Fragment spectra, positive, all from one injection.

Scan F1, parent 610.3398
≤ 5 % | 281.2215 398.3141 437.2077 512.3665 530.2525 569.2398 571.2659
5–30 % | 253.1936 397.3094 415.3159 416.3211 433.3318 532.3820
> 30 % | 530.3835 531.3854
Ion formula probably C32H50NO10+. What was isolated is the M+2 isotope of that ion. Retention 4.4 min.

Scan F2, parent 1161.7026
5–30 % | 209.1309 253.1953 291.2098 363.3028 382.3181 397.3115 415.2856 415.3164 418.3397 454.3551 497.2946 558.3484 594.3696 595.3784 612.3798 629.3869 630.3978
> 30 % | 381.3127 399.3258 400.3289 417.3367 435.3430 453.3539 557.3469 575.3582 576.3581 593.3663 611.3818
No formula scored well. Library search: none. Retention 4.7 min.

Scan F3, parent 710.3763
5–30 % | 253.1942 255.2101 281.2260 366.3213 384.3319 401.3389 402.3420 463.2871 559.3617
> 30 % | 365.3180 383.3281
Ion formula probably C33H60NO13S+. Retention 4.9 min.
Peaks:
- 253.1942 C19H25+
- 255.2101 C19H27+
- 281.2260 C21H29+
- 365.3180 C27H41+
- 383.3281 C27H43O+
- 401.3389 C27H45O2+
- 463.2871 C23H43O9+
- 559.3617 C30H55O7S+

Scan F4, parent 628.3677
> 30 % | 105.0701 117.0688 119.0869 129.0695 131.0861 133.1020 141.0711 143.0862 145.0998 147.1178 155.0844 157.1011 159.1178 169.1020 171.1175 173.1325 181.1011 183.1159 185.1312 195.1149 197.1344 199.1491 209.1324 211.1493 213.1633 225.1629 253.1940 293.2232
Ion formula probably C32H54NO11+. This ion alone may not settle the call. Retention 4.9 min.
Peaks:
- 105.0701 C8H9+
- 117.0688 C9H9+
- 119.0869 C9H11+
- 129.0695 C10H9+
- 131.0861 C10H11+
- 133.1020 C10H13+
- 141.0711 C11H9+
- 143.0862 C11H11+
- 145.0998 C11H13+
- 147.1178 C11H15+
- 155.0844 C12H11+
- 157.1011 C12H13+
- 159.1178 C12H15+
- 169.1020 C13H13+
- 171.1175 C13H15+
- 173.1325 C13H17+
- 181.1011 C14H13+
- 183.1159 C14H15+
- 185.1312 C14H17+
- 195.1149 C15H15+
- 199.1491 C15H19+
- 209.1324 C16H17+
- 211.1493 C16H19+
- 213.1633 C16H21+
- 225.1629 C17H21+
- 253.1940 C19H25+
- 293.2232 C22H29+

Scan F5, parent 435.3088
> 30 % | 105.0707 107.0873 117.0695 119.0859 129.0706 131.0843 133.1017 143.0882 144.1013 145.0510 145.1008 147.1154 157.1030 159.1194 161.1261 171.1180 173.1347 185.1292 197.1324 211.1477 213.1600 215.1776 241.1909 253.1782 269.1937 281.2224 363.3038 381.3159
Ion formula probably C26H43O5+. Much of the strong signal is not assigned to this ion. Retention 5.0 min.

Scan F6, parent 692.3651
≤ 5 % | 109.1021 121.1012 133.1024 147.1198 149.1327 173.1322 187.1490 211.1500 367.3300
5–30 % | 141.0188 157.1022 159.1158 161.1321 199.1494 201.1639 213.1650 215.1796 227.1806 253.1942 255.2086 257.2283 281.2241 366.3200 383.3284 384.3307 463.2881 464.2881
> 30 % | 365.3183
Ion formula probably C33H58NO12S+. Likely class: Steroids and steroid derivatives. Retention 5.1 min.
Peaks:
- 109.1021 C8H13+
- 121.1012 C9H13+
- 133.1024 C10H13+
- 141.0188 C6H5O4+
- 147.1198 C8H19S+
- 149.1327 C11H17+
- 157.1022 C12H13+
- 159.1158 C12H15+
- 161.1321 C12H17+
- 173.1322 C13H17+
- 187.1490 C14H19+
- 201.1639 C15H21+
- 211.1500 C13H23S+
- 215.1796 C16H23+
- 253.1942 C19H25+
- 255.2086 C19H27+
- 281.2241 C21H29+
- 365.3183 C27H41+
- 383.3284 C27H43O+
- 464.2881 C22H42NO9+

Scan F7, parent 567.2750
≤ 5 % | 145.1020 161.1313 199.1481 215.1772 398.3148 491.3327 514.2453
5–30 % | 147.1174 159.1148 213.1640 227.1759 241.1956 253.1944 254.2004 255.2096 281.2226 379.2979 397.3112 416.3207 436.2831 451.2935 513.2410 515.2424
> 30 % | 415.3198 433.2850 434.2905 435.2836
Ion formula probably C27H48ClO8S+. Retention 5.2 min.

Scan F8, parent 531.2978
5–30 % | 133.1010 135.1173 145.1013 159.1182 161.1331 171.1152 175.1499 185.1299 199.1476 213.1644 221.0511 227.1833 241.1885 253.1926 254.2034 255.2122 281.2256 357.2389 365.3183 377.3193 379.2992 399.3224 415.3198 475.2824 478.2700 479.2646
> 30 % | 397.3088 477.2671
Ion formula probably C27H47O8S+. Likely class: Steroids and steroid derivatives. Retention 5.6 min.
Peaks:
- 133.1010 C10H13+
- 135.1173 C10H15+
- 145.1013 C11H13+
- 161.1331 C12H17+
- 171.1152 C13H15+
- 175.1499 C10H23S+
- 199.1476 C15H19+
- 213.1644 C16H21+
- 227.1833 C14H27S+
- 253.1926 C19H25+
- 281.2256 C21H29+
- 379.2992 C24H43OS+
- 397.3088 C24H45O2S+
- 415.3198 C24H47O3S+
- 477.2671 C27H41O5S+ loss of 3 H2O
- 479.2646 C23H43O8S+ loss of C4H4

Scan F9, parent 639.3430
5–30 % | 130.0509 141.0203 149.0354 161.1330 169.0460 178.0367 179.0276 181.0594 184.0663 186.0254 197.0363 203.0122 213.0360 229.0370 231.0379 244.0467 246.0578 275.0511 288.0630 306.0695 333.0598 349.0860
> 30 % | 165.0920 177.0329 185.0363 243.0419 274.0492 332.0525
Low-mass fragments fit 161.1330 C12H17+. No formula scored well. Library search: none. Retention 5.7 min.

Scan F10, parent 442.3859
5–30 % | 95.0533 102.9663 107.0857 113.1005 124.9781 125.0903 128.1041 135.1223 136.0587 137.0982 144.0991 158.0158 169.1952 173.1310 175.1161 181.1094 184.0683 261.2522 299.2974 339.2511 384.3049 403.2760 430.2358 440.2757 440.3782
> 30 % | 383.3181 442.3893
Ion formula probably C26H52NO4+. A better scan would help confirm this. Retention 6.3 min.

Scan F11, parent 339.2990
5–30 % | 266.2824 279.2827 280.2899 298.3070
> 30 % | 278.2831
Ion formula probably C20H39N2O2+. Retention 6.3 min.
Peaks:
- 266.2824 C18H36N+ loss of C2H3NO2
- 278.2831 C19H36N+ loss of CH3NO2

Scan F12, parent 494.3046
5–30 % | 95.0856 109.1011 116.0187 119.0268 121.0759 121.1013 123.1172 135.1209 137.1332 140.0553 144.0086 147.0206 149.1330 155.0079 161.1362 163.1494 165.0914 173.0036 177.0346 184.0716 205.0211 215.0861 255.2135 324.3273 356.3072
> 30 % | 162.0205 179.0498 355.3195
Low-mass fragments fit 163.1494 C12H19+, 149.1330 C11H17+, 137.1332 C10H17+, 123.1172 C9H15+, 121.1013 C9H13+, 109.1011 C8H13+, 95.0856 C7H11+. Candidate ion formulas, none certain: C24H49NO5PS+ (score 0.09, explains 97%). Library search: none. Retention 6.5 min.

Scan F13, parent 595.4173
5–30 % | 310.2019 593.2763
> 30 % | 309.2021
Ion formula probably C32H60NaO8+. Retention 6.7 min.
Peaks:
- 309.2021 C16H30NaO4+

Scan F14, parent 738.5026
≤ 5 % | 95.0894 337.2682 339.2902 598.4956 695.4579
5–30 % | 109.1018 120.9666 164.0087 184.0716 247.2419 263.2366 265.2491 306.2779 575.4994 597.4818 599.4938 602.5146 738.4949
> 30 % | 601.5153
Ion formula probably C39H74NNaO8P+. Retention 6.8 min.
Peaks:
- 109.1018 C8H13+
- 164.0087 C2H8NNaO4P+
- 247.2419 C18H31+
- 265.2491 C16H34NaO+
- 337.2682 C19H38NaO3+
- 339.2902 C21H39O3+
- 597.4818 C37H66NaO4+
- 601.5153 C37H70NaO4+
- 695.4579 C37H69NaO8P+ loss of C2H5N
- 738.4949 C39H74NNaO8P+ precursor

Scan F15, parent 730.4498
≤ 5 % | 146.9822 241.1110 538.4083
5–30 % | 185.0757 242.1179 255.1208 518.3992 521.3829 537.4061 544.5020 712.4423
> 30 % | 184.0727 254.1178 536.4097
Candidate ion formulas, none certain: C41H64NO10+ (score 0.73, explains 93%). The first would be C41H63NO10 as [M+H]+. Assuming C41H64NO10+: assigned ions: 712.4423 C41H62NO9+, 537.4061 C39H53O+, 521.3829 C31H53O6+, 254.1178 C16H16NO2+, 242.1179 C15H16NO2+. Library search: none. Retention 7.0 min.

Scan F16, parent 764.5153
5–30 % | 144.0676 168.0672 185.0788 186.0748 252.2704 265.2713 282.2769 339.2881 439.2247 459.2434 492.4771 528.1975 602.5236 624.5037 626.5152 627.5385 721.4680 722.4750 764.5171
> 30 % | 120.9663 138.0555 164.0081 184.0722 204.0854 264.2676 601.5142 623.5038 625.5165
Ion formula probably C41H76NNaO8P+. Retention 7.2 min.
Peaks:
- 138.0555 C7H8NO2+
- 164.0081 C2H8NNaO4P+
- 252.2704 C17H34N+
- 282.2769 C18H36NO+
- 459.2434 C21H41NaO7P+
- 624.5037 C35H72NNaO4P+
- 722.4750 C38H70NNaO8P+ loss of C3H6
- 764.5171 C41H76NNaO8P+ precursor

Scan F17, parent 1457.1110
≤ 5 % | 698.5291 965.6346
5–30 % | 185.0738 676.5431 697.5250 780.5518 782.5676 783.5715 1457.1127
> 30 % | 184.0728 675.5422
Ion formula probably C78H160N3O16P2+. This ion alone may not settle the call. Retention 7.9 min.

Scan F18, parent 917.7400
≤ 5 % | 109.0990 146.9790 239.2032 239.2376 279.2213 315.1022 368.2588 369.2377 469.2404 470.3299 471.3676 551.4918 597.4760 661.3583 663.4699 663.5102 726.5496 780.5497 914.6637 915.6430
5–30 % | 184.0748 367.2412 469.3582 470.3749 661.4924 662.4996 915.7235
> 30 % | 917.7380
Ion formula probably C58H100NaO6+. What was isolated is the M+2 isotope of that ion. Retention 8.8 min.

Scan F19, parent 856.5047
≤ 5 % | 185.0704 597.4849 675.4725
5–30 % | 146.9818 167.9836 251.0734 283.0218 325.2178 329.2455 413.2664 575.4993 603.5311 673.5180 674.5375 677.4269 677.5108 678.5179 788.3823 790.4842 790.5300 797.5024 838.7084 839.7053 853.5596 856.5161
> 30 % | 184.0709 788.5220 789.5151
Ion formula probably C46H76NNaO10P+. This ion alone may not settle the call. Retention 8.8 min.
Peaks:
- 146.9818 C2H5NaO4P+
- 325.2178 C22H29O2+
- 856.5161 C46H76NNaO10P+ precursor

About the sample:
Source given for the study: animalia
MS platform: maXis
Preparation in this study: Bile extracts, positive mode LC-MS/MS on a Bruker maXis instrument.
Material: bile
Method: positive mode LC-MS/MS, maXis
Title: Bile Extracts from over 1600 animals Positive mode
